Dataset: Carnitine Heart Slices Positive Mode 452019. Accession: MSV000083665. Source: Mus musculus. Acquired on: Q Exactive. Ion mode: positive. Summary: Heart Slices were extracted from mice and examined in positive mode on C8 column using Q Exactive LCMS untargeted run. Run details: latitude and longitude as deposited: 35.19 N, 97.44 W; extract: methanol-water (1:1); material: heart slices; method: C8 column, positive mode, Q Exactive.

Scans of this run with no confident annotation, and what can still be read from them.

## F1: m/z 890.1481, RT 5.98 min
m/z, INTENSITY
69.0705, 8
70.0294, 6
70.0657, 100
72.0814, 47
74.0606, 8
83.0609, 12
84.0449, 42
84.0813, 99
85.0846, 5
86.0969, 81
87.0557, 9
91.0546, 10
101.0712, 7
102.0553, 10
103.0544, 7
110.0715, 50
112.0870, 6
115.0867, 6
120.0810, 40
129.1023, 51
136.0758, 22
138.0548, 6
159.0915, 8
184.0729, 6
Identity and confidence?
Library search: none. No formula scored well. Low-mass fragments fit 159.0915 C10H11N2+, 120.0810 C8H10N+, 115.0867 C5H11N2O+, 112.0870 C5H10N3+, 110.0715 C5H8N3+, 103.0544 C8H7+, 102.0553 C4H8NO2+, 101.0712 C4H9N2O+, 91.0546 C7H7+, 87.0557 C3H7N2O+, 86.0969 C5H12N+, 84.0813 C5H10N+, 84.0449 C4H6NO+, 83.0609 C4H7N2+, 74.0606 C3H8NO+, 72.0814 C4H10N+, 70.0657 C4H8N+, 70.0294 C3H4NO+, 69.0705 C5H9+. Commonly read as 120.0810 (phenylalanine immonium), 110.0715 (histidine immonium), 84.0813 (lysine or pipecolate immonium), though other structures fit.

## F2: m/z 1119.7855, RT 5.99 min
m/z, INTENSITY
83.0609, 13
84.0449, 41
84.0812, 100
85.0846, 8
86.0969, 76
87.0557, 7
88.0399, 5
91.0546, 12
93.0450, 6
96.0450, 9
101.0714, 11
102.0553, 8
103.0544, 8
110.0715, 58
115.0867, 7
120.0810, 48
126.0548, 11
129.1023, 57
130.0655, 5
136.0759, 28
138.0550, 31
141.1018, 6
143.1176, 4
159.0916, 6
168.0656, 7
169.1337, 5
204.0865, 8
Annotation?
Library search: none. No formula scored well. Low-mass fragments fit 159.0916 C10H11N2+, 136.0759 C8H10NO+, 130.0655 C9H8N+, 120.0810 C8H10N+, 115.0867 C5H11N2O+, 110.0715 C5H8N3+, 103.0544 C8H7+, 102.0553 C4H8NO2+, 101.0714 C4H9N2O+, 96.0450 C5H6NO+, 93.0450 C5H5N2+, 91.0546 C7H7+, 88.0399 C3H6NO2+, 87.0557 C3H7N2O+, 86.0969 C5H12N+, 84.0812 C5H10N+, 84.0449 C4H6NO+, 83.0609 C4H7N2+. Commonly read as 136.0759 (tyrosine immonium), 120.0810 (phenylalanine immonium), 110.0715 (histidine immonium), though other structures fit.

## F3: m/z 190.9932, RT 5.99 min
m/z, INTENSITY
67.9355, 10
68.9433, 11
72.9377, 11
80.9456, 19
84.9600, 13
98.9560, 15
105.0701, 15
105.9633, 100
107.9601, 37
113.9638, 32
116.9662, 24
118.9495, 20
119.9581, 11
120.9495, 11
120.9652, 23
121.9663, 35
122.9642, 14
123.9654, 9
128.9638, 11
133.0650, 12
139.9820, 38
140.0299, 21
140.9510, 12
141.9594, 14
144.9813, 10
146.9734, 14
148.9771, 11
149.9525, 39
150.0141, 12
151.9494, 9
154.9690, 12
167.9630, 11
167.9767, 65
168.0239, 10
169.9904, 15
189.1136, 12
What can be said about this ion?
Reads as inorganic or metal-containing ion.

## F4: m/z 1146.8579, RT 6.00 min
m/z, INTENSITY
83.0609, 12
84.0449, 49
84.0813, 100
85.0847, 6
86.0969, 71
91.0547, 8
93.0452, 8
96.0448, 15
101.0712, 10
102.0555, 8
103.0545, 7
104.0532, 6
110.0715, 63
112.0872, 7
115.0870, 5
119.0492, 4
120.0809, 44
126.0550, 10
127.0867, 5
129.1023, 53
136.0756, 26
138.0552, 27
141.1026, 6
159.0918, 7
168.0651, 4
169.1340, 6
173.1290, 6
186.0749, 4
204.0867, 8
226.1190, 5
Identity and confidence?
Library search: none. No formula scored well. Low-mass fragments fit 173.1290 C8H17N2O2+, 169.1340 C9H17N2O+, 159.0918 C10H11N2+, 141.1026 C7H13N2O+, 138.0552 C7H8NO2+, 127.0867 C6H11N2O+, 120.0809 C8H10N+, 115.0870 C5H11N2O+, 112.0872 C5H10N3+, 110.0715 C5H8N3+, 103.0545 C8H7+, 102.0555 C4H8NO2+, 101.0712 C4H9N2O+, 96.0448 C5H6NO+, 93.0452 C5H5N2+, 91.0547 C7H7+, 86.0969 C5H12N+, 84.0813 C5H10N+, 84.0449 C4H6NO+, 83.0609 C4H7N2+. Commonly read as 120.0809 (phenylalanine immonium), 110.0715 (histidine immonium), 86.0969 (leucine or isoleucine immonium), though other structures fit.

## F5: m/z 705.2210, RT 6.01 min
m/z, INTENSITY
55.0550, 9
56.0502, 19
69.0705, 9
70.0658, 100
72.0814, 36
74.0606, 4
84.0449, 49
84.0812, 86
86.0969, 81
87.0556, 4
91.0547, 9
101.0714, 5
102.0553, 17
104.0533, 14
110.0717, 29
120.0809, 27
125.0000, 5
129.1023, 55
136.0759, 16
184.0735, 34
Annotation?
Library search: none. Ranked ion formulas (unconfirmed): C24H42N4O18P+ (96% of fragment height). Low-mass fragments fit 136.0759 C8H10NO+, 120.0809 C8H10N+, 110.0717 C5H8N3+, 102.0553 C4H8NO2+, 91.0547 C7H7+, 86.0969 C5H12N+, 84.0812 C5H10N+, 84.0449 C4H6NO+, 72.0814 C4H10N+, 70.0658 C4H8N+, 69.0705 C5H9+, 56.0502 C3H6N+, 55.0550 C4H7+. Commonly read as 136.0759 (tyrosine immonium), 120.0809 (phenylalanine immonium), 110.0717 (histidine immonium), though other structures fit.

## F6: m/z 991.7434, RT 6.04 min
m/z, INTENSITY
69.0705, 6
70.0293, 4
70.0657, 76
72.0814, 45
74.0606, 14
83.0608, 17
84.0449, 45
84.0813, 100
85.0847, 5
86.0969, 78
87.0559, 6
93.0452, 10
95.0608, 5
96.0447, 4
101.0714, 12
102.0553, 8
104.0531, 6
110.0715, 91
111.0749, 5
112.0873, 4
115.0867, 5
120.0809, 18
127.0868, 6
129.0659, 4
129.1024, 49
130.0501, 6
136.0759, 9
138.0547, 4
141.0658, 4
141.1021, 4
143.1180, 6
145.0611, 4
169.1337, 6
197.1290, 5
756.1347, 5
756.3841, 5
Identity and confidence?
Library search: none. No formula scored well. Low-mass fragments fit 136.0759 C8H10NO+, 130.0501 C5H8NO3+, 129.1024 C6H13N2O+, 127.0868 C6H11N2O+, 120.0809 C8H10N+, 115.0867 C5H11N2O+, 110.0715 C5H8N3+, 102.0553 C4H8NO2+, 101.0714 C4H9N2O+, 93.0452 C5H5N2+, 87.0559 C3H7N2O+, 86.0969 C5H12N+, 84.0813 C5H10N+, 84.0449 C4H6NO+, 83.0608 C4H7N2+, 74.0606 C3H8NO+, 72.0814 C4H10N+, 70.0657 C4H8N+, 69.0705 C5H9+. Commonly read as 120.0809 (phenylalanine immonium), 110.0715 (histidine immonium), 86.0969 (leucine or isoleucine immonium), though other structures fit.

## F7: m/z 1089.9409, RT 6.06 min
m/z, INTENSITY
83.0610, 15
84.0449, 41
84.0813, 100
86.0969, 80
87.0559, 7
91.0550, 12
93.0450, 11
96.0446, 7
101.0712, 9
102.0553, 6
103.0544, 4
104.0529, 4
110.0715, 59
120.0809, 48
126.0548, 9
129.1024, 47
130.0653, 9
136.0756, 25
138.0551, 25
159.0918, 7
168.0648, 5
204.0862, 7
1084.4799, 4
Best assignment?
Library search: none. No formula scored well. Low-mass fragments fit 159.0918 C10H11N2+, 138.0551 C7H8NO2+, 130.0653 C9H8N+, 129.1024 C6H13N2O+, 120.0809 C8H10N+, 110.0715 C5H8N3+, 102.0553 C4H8NO2+, 101.0712 C4H9N2O+, 96.0446 C5H6NO+, 93.0450 C5H5N2+, 91.0550 C7H7+, 87.0559 C3H7N2O+, 86.0969 C5H12N+, 84.0813 C5H10N+, 84.0449 C4H6NO+, 83.0610 C4H7N2+. Commonly read as 120.0809 (phenylalanine immonium), 110.0715 (histidine immonium), 84.0813 (lysine or pipecolate immonium), though other structures fit.

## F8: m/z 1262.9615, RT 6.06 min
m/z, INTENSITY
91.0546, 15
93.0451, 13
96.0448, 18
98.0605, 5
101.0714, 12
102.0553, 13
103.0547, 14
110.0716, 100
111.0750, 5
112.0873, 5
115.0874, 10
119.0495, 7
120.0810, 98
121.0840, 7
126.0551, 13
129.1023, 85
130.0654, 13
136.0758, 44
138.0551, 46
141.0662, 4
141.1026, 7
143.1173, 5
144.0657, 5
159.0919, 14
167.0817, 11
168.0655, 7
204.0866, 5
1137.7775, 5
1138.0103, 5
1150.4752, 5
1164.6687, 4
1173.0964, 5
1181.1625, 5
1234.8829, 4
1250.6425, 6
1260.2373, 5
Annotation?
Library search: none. No formula scored well. Low-mass fragments fit 159.0919 C10H11N2+, 144.0657 C6H10NO3+, 141.1026 C7H13N2O+, 138.0551 C7H8NO2+, 130.0654 C9H8N+, 120.0810 C8H10N+, 115.0874 C5H11N2O+, 112.0873 C5H10N3+, 110.0716 C5H8N3+, 103.0547 C8H7+, 102.0553 C4H8NO2+, 101.0714 C4H9N2O+, 96.0448 C5H6NO+, 93.0451 C5H5N2+, 91.0546 C7H7+. Commonly read as 120.0810 (phenylalanine immonium), 110.0716 (histidine immonium), 91.0546 (benzyl or tropylium), though other structures fit.

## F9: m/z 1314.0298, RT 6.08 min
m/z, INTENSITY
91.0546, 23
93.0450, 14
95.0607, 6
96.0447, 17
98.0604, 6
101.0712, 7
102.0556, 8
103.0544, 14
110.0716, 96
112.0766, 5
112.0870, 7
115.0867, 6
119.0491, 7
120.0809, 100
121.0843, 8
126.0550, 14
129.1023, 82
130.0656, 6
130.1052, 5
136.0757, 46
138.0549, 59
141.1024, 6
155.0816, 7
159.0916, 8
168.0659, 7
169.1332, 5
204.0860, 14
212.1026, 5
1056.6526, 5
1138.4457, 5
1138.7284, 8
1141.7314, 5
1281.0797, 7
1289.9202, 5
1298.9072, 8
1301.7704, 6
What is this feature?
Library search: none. No formula scored well. Low-mass fragments fit 168.0659 C8H10NO3+, 159.0916 C10H11N2+, 141.1024 C7H13N2O+, 130.0656 C9H8N+, 120.0809 C8H10N+, 115.0867 C5H11N2O+, 112.0870 C5H10N3+, 112.0766 C6H10NO+, 110.0716 C5H8N3+, 103.0544 C8H7+, 102.0556 C4H8NO2+, 101.0712 C4H9N2O+, 98.0604 C5H8NO+, 96.0447 C5H6NO+, 95.0607 C5H7N2+, 93.0450 C5H5N2+, 91.0546 C7H7+. Commonly read as 120.0809 (phenylalanine immonium), 110.0716 (histidine immonium), 91.0546 (benzyl or tropylium), though other structures fit.

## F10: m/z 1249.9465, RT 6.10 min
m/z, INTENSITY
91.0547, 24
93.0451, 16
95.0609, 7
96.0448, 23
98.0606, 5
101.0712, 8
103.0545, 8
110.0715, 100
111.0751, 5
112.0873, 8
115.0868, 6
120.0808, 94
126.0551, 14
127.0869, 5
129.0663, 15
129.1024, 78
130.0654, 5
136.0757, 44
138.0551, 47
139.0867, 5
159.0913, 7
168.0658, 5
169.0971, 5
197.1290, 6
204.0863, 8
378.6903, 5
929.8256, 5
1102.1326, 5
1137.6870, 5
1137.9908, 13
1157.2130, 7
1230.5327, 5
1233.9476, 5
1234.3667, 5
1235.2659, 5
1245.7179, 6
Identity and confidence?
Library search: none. No formula scored well. Low-mass fragments fit 139.0867 C7H11N2O+, 129.1024 C6H13N2O+, 129.0663 C5H9N2O2+, 127.0869 C6H11N2O+, 126.0551 C6H8NO2+, 120.0808 C8H10N+, 115.0868 C5H11N2O+, 112.0873 C5H10N3+, 110.0715 C5H8N3+, 103.0545 C8H7+, 101.0712 C4H9N2O+, 96.0448 C5H6NO+, 95.0609 C5H7N2+, 93.0451 C5H5N2+, 91.0547 C7H7+. Commonly read as 120.0808 (phenylalanine immonium), 110.0715 (histidine immonium), 91.0547 (benzyl or tropylium), though other structures fit.

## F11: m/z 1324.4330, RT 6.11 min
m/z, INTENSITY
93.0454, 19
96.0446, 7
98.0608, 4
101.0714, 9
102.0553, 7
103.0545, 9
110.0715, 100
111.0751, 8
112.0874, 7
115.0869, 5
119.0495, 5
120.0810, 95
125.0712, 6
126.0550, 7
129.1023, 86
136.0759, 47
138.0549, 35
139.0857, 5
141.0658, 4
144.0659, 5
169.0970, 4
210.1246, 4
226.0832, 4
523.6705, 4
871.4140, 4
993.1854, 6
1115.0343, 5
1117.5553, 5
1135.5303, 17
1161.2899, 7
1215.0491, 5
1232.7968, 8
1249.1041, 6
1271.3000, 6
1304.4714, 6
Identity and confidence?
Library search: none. No formula scored well. Low-mass fragments fit 136.0759 C8H10NO+, 125.0712 C6H9N2O+, 120.0810 C8H10N+, 112.0874 C5H10N3+, 110.0715 C5H8N3+, 103.0545 C8H7+, 102.0553 C4H8NO2+, 101.0714 C4H9N2O+, 96.0446 C5H6NO+, 93.0454 C5H5N2+. Commonly read as 136.0759 (tyrosine immonium), 120.0810 (phenylalanine immonium), 110.0715 (histidine immonium), though other structures fit.

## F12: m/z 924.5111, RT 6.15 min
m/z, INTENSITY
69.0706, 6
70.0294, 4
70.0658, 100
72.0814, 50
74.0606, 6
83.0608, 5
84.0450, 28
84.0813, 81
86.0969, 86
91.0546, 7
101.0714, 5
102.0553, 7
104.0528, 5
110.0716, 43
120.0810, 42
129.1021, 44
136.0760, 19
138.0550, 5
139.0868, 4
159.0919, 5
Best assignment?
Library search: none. No formula scored well. Low-mass fragments fit 136.0760 C8H10NO+, 120.0810 C8H10N+, 110.0716 C5H8N3+, 102.0553 C4H8NO2+, 91.0546 C7H7+, 86.0969 C5H12N+, 84.0813 C5H10N+, 84.0450 C4H6NO+, 74.0606 C3H8NO+, 72.0814 C4H10N+, 70.0658 C4H8N+, 69.0706 C5H9+. Commonly read as 136.0760 (tyrosine immonium), 120.0810 (phenylalanine immonium), 110.0716 (histidine immonium), though other structures fit.
